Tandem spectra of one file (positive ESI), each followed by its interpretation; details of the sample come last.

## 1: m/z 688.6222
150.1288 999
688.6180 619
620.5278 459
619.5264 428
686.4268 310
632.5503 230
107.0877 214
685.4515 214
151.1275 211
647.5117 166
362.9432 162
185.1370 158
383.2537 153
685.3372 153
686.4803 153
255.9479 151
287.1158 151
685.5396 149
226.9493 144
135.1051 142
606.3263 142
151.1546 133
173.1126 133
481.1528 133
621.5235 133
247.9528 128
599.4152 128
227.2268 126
Neutral losses: C4H8 to 632.5503. Small ions: 150.1288 C10H16N+. No confident formula. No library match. Eluted at 14.3 min.

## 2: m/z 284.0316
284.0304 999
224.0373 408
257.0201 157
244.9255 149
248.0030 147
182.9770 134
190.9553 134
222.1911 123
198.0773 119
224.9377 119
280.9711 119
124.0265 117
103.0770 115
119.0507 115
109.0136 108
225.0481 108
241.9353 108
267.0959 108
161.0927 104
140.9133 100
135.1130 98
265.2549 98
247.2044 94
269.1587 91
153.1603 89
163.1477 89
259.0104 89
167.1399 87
Neutral losses: HCN to 257.0201. No confident formula. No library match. Eluted at 8.7 min.

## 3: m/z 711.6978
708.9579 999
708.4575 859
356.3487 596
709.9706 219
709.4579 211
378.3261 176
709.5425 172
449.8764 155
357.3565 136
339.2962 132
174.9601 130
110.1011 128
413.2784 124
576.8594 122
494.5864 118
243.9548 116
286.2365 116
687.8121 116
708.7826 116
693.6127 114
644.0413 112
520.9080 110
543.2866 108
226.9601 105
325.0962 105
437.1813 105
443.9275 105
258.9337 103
Best ion formula, uncertain: C44H91N2O4+. Another ion of the same compound would help confirm this. Much of the strong signal is not assigned to this ion. Eluted at 12.9 min.

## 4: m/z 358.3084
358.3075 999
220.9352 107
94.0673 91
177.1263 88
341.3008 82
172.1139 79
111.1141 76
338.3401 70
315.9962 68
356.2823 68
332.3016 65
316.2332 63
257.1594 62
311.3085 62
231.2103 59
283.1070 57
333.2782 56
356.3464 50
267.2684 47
Best ion formula, uncertain: C22H41NNaO+. Another ion of the same compound would help confirm this. Eluted at 12.7 min.

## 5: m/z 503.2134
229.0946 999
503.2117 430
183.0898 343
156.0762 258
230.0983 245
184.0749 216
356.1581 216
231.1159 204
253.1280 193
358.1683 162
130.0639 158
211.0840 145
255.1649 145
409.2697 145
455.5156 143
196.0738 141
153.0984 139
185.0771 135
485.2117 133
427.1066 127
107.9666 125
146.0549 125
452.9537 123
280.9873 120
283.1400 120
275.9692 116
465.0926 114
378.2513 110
Tentative formulas, best first: C28H31N4O3S+ (83% of fragment height); C24H31N4O8+ (79% of fragment height). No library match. Eluted at 4.5 min.

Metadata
Sample origin: Streptococcus vestibularis
Mass spectrometer: maXis
Material: biofilm extract
Project: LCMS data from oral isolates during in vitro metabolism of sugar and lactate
Keywords: oral bacteria
Repository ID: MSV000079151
